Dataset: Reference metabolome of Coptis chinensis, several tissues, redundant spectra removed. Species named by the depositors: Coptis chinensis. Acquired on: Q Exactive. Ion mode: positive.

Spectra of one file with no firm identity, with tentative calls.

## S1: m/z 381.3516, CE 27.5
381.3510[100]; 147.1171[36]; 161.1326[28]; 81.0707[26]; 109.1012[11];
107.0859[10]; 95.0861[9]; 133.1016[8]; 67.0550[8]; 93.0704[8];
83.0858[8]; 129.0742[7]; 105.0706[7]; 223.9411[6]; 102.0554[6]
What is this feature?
By mass alone: 161.1326 C12H17+, 147.1171 C11H15+, 109.1012 C8H13+.

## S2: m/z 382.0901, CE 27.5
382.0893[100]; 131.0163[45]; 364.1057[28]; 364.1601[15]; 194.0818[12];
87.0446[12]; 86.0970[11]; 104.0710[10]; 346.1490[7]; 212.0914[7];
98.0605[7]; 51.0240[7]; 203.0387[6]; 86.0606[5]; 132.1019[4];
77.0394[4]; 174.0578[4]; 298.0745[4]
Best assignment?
By mass alone: 104.0710 C4H10NO2+, 87.0446 C4H7O2+, 86.0970 C5H12N+.

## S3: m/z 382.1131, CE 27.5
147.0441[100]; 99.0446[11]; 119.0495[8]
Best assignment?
Fragments: 147.0441 C9H7O2+, 119.0495 C8H7O+, 99.0446 C5H7O2+. Tentative composition C17H20NO9+.
